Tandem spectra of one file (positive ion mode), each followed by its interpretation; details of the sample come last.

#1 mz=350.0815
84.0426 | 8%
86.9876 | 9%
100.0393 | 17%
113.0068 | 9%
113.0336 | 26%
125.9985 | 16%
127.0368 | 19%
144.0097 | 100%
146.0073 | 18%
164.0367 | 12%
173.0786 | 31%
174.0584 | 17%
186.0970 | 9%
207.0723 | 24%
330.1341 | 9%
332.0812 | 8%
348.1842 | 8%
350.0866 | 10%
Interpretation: Low-mass fragments fit 113.0336 C4H5N2O2+, 100.0393 C4H6NO2+. Observed at 138 s.

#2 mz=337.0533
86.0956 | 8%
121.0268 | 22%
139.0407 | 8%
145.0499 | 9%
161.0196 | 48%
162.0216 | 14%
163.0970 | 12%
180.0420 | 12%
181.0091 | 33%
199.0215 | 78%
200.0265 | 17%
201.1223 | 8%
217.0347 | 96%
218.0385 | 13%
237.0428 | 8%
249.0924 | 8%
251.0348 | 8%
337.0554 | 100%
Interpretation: Precursor loses C6H8O6 to 161.0196. Low-mass fragments fit 86.0956 C5H12N+. Observed at 139 s.

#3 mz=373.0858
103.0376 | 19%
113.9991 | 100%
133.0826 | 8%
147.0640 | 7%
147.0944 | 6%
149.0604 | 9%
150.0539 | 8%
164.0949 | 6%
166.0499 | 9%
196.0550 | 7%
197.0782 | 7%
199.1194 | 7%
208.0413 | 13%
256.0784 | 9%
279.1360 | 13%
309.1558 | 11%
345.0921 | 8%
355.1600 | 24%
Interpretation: Tentative composition C18H17N2O5S+. Another ion of the same compound would help confirm this. Confidence 0.82. Observed at 141 s.
Peak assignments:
- 103.0376 C4H7O3+
- 113.9991 C4H4NOS+
- 147.0640 C6H11O4+
- 150.0539 C8H8NO2+
- 208.0413 C10H10NO2S+ (C8H7NO3 lost)

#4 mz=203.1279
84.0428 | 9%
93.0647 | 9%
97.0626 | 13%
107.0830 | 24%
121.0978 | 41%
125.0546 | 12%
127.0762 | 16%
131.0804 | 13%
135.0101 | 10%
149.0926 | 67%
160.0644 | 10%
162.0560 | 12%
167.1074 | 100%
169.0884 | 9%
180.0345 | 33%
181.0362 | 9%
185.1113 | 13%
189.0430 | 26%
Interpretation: Tentative composition C10H19O4+. Observed at 148 s.

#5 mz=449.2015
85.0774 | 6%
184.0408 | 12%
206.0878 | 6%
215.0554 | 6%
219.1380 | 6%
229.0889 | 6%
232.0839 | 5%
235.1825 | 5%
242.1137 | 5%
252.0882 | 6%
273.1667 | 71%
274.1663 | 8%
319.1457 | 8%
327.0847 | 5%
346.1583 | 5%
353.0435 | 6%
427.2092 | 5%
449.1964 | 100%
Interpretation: Tentative composition C18H34NaO11+. A better scan would help confirm this. Confidence 0.72. Observed at 151 s.
Peak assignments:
- 229.0889 C7H17O8+
- 273.1667 C14H25O5+ (C4H9NaO6 lost)
- 449.1964 precursor

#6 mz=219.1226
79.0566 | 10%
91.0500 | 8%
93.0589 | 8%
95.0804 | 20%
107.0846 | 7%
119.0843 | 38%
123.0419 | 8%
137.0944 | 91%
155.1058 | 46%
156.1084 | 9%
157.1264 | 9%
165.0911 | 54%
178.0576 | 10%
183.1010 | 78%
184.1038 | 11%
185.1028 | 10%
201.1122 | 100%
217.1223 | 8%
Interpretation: C10H19O5+; most likely C10H18O5 as [M+H]+. No structure assigned. Confidence 0.93. Observed at 152 s.
Peak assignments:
- 107.0846 C8H11+ (C2H8O5 lost)
- 119.0843 C9H11+ (CH8O5 lost)
- 137.0944 C9H13O+ (CH6O4 lost)
- 155.1058 C9H15O2+ (CH2O2 + H2O lost)
- 183.1010 C10H15O3+ (2 H2O lost)

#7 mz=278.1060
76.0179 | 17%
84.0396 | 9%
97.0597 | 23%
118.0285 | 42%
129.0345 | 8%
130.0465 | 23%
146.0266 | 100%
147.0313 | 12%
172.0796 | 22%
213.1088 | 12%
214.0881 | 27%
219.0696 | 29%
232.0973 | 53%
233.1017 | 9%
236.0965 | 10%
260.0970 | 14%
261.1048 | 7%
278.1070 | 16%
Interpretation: Precursor loses CH2O2 to 232.0973, CH2O2 + H2O to 214.0881. Candidate ion formulas, none certain: C11H20NO5S+ (score 0.60, explains 42%). The first would be C11H19NO5S as [M+H]+. Under C11H20NO5S+: fragment formulas: 232.0973 C10H18NO3S+, 214.0881 C10H16NO2S+, 146.0266 C5H8NO2S+, 118.0285 C7H4NO+. Observed at 160 s.

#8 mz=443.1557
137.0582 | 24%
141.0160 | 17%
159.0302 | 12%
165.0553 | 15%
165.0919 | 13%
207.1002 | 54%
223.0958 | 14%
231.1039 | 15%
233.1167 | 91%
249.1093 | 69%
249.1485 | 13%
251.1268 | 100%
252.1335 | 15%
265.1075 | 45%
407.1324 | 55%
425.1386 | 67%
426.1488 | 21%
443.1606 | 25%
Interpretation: Tentative composition C20H27O11+. Confidence 0.76. Observed at 166 s.
Peak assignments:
- 137.0582 C8H9O2+
- 207.1002 C12H15O3+
- 223.0958 C12H15O4+
- 249.1093 C14H17O4+ (C6H10O7 lost)
- 251.1268 C14H19O4+ (C6H8O7 lost)
- 252.1335 C14H20O4+•
- 407.1324 C20H23O9+ (2 H2O lost)
- 426.1488 C20H26O10+•

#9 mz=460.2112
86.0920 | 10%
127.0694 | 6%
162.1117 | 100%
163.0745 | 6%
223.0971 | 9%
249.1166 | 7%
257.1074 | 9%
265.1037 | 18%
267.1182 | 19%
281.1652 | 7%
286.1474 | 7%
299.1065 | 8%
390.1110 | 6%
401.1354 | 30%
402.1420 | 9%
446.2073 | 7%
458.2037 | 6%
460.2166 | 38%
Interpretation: Precursor loses C3H9N to 401.1354. Low-mass fragments fit 162.1117 C7H16NO3+. Observed at 167 s.

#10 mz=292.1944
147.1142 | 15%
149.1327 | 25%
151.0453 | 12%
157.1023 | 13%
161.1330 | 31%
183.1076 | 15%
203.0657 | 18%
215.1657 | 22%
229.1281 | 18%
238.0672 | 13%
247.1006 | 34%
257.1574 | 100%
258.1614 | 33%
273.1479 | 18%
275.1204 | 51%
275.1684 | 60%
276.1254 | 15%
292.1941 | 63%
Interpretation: Unassigned. Observed at 170 s.

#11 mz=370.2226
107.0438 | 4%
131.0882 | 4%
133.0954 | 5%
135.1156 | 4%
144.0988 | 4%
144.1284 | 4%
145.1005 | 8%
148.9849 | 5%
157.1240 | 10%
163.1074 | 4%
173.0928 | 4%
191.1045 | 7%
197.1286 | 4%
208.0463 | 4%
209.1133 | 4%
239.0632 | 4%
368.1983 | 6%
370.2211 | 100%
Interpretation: Tentative composition C19H32NO6+. Observed at 172 s.

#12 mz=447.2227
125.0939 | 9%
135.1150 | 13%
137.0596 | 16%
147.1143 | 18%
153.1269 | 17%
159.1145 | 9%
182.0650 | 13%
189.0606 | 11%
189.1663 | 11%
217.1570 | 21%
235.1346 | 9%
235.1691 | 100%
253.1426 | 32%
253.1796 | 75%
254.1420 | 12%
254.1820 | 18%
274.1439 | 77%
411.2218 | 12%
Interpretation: Tentative composition C21H35O10+. Another ion of the same compound would help confirm this. Observed at 176 s.

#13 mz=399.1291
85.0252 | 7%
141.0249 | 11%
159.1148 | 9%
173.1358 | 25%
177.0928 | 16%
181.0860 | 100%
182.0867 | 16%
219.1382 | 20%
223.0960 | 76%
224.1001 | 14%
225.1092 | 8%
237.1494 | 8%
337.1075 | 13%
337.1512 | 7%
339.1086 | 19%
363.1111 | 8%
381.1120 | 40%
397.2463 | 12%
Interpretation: Precursor loses C6H8O6 to 223.0960. Low-mass fragments fit 159.1148 C12H15+. Observed at 185 s.

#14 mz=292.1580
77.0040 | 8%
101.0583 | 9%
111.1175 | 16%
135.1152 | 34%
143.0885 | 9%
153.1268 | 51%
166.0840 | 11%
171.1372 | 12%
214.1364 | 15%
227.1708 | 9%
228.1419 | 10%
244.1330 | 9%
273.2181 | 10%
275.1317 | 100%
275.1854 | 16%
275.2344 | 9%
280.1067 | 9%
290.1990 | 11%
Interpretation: Low-mass fragments fit 171.1372 C10H19O2+, 153.1268 C10H17O+. Observed at 186 s.

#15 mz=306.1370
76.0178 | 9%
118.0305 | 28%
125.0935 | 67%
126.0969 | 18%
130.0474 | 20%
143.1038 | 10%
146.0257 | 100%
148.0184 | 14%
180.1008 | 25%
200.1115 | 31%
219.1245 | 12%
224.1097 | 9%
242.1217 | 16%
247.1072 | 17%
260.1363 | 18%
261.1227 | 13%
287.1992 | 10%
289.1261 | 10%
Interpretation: C13H24NO5S+; most likely C13H23NO5S as [M+H]+. No structure assigned. Observed at 189 s.

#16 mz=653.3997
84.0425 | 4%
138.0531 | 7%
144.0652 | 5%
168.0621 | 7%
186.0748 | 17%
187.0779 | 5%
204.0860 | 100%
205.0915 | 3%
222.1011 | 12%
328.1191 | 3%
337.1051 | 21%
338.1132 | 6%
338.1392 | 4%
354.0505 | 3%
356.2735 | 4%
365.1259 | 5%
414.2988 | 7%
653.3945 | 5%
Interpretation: C34H57N2O10+; most likely C34H56N2O10 as [M+H]+. No structure assigned. Likely class: Steroids and steroid derivatives. A better scan would help confirm this. Confidence 0.84. Observed at 189 s.
Peak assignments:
- 138.0531 C7H8NO2+
- 144.0652 C6H10NO3+
- 186.0748 C8H12NO4+
- 204.0860 C8H14NO5+
- 337.1051 C20H17O5+
- 414.2988 C26H40NO3+
- 653.3945 precursor
Ranked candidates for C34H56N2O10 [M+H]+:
- CC(=O)NC1C(OC2CC3CC(O)CCC3(C)C3CCC4(C)C(C(C)CCC(=O)NCC(=O)O)CCC4C23)OC(CO)C(O)C1O: 25%
- CC(=O)NC1C(OC2CCC3(C)C(C2)CC(O)C2C3CCC3(C)C(C(C)CCC(=O)NCC(=O)O)CCC23)OC(CO)C(O)C1O: 19%
- CC(=O)NC1C(OC2CCC3(C)C(CCC4C3CC(O)C3(C)C(C(C)CCC(=O)NCC(=O)O)CCC43)C2)OC(CO)C(O)C1O: 6%
- not listed: 50%

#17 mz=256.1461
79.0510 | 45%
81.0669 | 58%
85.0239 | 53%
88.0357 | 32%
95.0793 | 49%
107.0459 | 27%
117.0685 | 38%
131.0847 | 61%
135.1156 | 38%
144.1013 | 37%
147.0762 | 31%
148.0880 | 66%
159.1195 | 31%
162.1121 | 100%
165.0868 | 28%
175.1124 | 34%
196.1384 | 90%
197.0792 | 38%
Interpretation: Low-mass fragments fit 135.1156 C10H15+. Observed at 191 s.

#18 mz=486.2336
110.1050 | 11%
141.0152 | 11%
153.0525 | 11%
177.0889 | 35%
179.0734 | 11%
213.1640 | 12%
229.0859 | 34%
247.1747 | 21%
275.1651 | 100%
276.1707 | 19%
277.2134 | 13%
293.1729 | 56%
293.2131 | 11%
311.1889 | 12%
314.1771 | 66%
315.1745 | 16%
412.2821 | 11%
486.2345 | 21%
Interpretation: Tentative composition C23H36NO10+. Confidence 0.53. Observed at 192 s.
Peak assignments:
- 153.0525 C8H9O3+
- 177.0889 C11H13O2+
- 229.0859 C17H11N+•
- 275.1651 C20H21N+•
- 277.2134 C18H29O2+
- 293.1729 C17H25O4+ (C6H11NO6 lost)
- 314.1771 C12H28NO8+ (C11H8O2 lost)
- 486.2345 precursor

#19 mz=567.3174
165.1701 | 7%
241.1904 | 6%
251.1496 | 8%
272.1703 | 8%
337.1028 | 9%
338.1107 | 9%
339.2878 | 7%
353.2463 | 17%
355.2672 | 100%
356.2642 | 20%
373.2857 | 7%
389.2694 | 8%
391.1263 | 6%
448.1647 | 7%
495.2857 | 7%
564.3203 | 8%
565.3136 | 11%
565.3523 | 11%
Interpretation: Tentative composition C30H47O10+. Another ion of the same compound would help confirm this. Observed at 196 s.

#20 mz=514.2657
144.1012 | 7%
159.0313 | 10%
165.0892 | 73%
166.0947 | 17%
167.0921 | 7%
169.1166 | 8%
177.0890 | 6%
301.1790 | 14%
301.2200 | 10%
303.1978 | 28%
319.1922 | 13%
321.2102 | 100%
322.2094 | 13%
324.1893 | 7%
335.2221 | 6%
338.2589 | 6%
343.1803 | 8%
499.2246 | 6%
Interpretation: Tentative composition C25H40NO10+. Observed at 202 s.

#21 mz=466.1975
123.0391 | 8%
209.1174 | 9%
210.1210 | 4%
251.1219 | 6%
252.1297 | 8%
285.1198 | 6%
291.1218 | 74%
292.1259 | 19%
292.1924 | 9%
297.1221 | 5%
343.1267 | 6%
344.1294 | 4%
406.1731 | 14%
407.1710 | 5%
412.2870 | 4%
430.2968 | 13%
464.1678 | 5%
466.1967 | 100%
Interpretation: Precursor loses C2H4O2 to 406.1731. Candidate ion formulas, none certain: C25H28N3O6+ (score 0.49, explains 76%). Observed at 203 s.

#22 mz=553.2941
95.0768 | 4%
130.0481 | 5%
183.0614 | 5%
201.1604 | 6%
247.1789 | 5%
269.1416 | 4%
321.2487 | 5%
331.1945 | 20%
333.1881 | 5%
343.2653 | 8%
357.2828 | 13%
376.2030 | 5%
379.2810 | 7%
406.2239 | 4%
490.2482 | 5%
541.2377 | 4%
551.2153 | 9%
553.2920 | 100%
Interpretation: Low-mass fragments fit 130.0481 C5H8NO3+. Observed at 209 s.

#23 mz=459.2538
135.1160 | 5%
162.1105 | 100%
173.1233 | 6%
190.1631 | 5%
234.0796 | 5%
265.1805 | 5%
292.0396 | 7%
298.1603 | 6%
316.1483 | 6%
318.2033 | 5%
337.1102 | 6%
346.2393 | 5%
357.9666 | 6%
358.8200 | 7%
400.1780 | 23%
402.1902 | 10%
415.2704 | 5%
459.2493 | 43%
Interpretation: Precursor loses C3H9N to 400.1780. Low-mass fragments fit 135.1160 C10H15+. Observed at 222 s.

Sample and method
Sample origin: Homo sapiens
Acquired on: maXis
Clinical group: healthy
Material: urine
Dataset: DrugMetabolism
